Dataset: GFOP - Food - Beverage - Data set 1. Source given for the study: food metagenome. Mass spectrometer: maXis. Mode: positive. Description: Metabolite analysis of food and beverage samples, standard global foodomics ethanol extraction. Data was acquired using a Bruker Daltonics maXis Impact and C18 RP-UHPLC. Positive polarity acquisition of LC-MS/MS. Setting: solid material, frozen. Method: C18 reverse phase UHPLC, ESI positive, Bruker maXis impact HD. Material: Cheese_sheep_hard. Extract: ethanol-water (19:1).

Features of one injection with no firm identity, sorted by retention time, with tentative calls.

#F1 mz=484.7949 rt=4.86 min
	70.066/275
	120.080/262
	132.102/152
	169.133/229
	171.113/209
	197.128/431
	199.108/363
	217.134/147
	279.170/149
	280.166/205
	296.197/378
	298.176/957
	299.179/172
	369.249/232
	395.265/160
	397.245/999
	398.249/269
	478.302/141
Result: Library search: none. No formula scored well. Low-mass fragments fit 132.102 C6H14NO2+, 120.080 C8H10N+, 70.066 C4H8N+. Often a marker: 120.080 (phenylalanine immonium), 70.066 (proline immonium); isomers are possible.

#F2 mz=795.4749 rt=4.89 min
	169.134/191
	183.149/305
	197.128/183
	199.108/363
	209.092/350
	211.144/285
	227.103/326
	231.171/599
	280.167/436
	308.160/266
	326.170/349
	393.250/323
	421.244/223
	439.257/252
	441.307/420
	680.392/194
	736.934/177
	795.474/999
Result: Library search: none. No formula scored well. Low-mass fragments fit 169.134 C9H17N2O+.

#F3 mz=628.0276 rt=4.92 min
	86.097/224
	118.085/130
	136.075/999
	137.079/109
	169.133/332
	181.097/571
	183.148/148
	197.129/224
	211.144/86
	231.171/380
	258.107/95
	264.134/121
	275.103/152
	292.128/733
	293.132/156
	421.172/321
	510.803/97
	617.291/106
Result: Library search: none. No formula scored well. Low-mass fragments fit 118.085 C5H12NO2+, 86.097 C5H12N+. Often a marker: 86.097 (leucine or isoleucine immonium); isomers are possible.

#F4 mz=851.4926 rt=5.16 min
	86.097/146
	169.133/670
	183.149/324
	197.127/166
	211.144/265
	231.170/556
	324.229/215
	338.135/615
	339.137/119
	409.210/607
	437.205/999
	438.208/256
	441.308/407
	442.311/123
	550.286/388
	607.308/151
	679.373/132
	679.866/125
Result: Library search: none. No formula scored well. Low-mass fragments fit 86.097 C5H12N+.

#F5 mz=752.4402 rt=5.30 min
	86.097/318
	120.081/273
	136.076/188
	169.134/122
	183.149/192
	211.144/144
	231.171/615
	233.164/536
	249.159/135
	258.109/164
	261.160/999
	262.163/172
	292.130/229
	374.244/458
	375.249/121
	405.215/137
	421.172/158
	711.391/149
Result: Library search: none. No formula scored well. Low-mass fragments fit 169.134 C9H17N2O+, 136.076 C8H10NO+, 120.081 C8H10N+, 86.097 C5H12N+. Often a marker: 136.076 (tyrosine immonium), 120.081 (phenylalanine immonium), 86.097 (leucine or isoleucine immonium); isomers are possible.

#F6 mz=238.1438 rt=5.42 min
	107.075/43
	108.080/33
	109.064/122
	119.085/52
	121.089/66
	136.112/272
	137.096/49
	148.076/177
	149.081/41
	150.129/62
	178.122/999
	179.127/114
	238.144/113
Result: Likely formula C13H19NO3 ([M+H]+, ion C13H20NO3+).
Annotated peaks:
  238.144 precursor
  178.122 C11H16NO+ loss of C2H4O2
  148.076 C9H10NO+ loss of C4H10O2
  137.096 C9H13O+
  136.112 C9H14N+
  119.085 C9H11+
  109.064 C7H9O+

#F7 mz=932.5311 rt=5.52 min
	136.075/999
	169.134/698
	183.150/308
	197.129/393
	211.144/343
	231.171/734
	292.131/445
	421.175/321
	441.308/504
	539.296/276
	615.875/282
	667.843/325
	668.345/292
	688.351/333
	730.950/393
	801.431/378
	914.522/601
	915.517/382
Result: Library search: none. No formula scored well. Losses from the precursor: H2O to 914.522.

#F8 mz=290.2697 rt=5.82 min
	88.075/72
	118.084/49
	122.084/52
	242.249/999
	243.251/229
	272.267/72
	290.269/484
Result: Likely formula C16H35NO3 ([M+H]+, ion C16H36NO3+).
Ranked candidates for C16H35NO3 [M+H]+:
  46% N,N-bis(2-hydroxyethyl)dodecan-1-amine oxide, CCCCCCCCCCCC[N+]([O-])(CCO)CCO
  54% not listed
Annotated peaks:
  290.269 precursor
  242.249 C15H32NO+ loss of CH4O2
  88.075 C4H10NO+

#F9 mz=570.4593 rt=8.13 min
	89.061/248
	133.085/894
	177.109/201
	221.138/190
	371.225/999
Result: Ion formula probably C29H64NO9+. A better scan would help confirm this.

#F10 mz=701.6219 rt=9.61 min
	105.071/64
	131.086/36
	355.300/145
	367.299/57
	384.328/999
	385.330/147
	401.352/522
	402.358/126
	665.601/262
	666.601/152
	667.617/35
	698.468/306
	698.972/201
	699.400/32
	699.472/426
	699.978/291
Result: Ion formula probably C44H81N2O4+.
Ranked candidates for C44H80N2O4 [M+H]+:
  28% CCCCCCC(O)CCCCCCCCCCC(=O)NCc1cccc(CNC(=O)CCCCCCCCCCC(O)CCCCCC)c1
  17% CCCCCCC(O)CCCCCCCCCCC(=O)NCc1ccc(CNC(=O)CCCCCCCCCCC(O)CCCCCC)cc1
  3% CCCCCCCC(O)CCCCCCCCCC(=O)NCc1cccc(CNC(=O)CCCCCCCCCC(O)CCCCCCC)c1
  52% not listed
Annotated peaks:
  666.601 C44H78N2O2+•
  665.601 C44H77N2O2+ loss of 2 H2O
  401.352 C26H45N2O+
  384.328 C26H42NO+
  367.299 C26H39O+
  355.300 C25H39O+

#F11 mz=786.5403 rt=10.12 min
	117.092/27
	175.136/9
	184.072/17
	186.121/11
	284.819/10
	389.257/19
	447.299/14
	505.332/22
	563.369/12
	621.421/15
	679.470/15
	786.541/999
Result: Probably PC O-36:6, C44H78NO7P, as [M+Na]+. This ion alone may not settle the call.
Annotated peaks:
  786.541 precursor
  621.421 C34H63NaO6P+
  505.332 C29H48NO4P+•
  175.136 C12H17N+•
  117.092 C6H13O2+

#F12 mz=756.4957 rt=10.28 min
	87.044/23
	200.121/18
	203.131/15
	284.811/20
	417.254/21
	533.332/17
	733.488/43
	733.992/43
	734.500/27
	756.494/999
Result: Ion formula probably C44H71NO7P+. A better scan would help confirm this.

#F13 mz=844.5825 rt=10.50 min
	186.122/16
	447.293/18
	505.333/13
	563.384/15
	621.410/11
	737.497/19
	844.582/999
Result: Ion formula probably C49H83NO8P+. A better scan would help confirm this.

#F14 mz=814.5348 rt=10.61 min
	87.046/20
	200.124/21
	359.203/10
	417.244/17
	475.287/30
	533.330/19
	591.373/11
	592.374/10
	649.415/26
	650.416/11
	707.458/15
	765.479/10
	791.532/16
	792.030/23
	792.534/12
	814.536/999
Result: Ion formula probably C47H77NO8P+. A better scan would help confirm this.

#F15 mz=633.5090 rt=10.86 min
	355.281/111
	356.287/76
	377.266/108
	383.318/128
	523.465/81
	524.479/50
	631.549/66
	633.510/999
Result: Composition C37H70NaO6+; not identified further. A better scan would help confirm this.

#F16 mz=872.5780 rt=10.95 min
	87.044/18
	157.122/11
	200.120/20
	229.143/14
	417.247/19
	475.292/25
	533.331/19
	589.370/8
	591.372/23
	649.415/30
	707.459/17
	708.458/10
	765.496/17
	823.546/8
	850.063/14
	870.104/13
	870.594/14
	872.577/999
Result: Ion formula probably C50H83NO9P+. A better scan would help confirm this.

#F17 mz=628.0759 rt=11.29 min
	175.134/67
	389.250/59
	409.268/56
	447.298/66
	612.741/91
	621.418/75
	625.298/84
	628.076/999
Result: Likely inorganic or metal-containing ion. A better scan would help confirm this.

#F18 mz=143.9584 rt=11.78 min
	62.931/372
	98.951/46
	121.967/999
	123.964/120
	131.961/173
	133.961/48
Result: Likely inorganic or metal-containing ion.

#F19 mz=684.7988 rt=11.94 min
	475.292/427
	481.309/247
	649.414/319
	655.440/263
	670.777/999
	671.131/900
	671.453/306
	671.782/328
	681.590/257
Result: Likely inorganic or metal-containing ion. A better scan would help confirm this.

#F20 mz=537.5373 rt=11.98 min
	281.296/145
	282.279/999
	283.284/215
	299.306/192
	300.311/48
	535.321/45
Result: Tentatively N-[2-(hexadecanoylamino)ethyl]hexadecanamide, CCCCCCCCCCCCCCCC(=O)NCCNC(=O)CCCCCCCCCCCCCCC or a related isomer (C34H68N2O2, [M+H]+). Likely class: Fatty Acyls.
Ranked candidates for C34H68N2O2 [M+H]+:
  68% N-[2-(hexadecanoylamino)ethyl]hexadecanamide, CCCCCCCCCCCCCCCC(=O)NCCNC(=O)CCCCCCCCCCCCCCC
  32% not listed
Annotated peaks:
  299.306 C18H39N2O+
  282.279 C18H36NO+
  281.296 C18H37N2+

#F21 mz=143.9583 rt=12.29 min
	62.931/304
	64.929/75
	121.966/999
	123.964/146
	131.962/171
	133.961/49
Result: Likely inorganic or metal-containing ion.

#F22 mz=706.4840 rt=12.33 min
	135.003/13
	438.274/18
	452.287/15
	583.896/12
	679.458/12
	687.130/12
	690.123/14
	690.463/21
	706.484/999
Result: Ion formula probably C37H71NO9P+. The selected precursor is its M+2 isotope peak.

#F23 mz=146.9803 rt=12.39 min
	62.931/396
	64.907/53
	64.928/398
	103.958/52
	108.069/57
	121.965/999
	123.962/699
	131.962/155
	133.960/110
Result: Likely inorganic or metal-containing ion.

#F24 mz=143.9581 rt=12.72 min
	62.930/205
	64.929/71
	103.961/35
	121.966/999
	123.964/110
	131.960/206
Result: Likely inorganic or metal-containing ion.

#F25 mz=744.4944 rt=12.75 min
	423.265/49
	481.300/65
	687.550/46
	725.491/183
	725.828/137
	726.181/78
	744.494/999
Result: Composition C41H72NNaO7P+; not identified further. This ion alone may not settle the call.
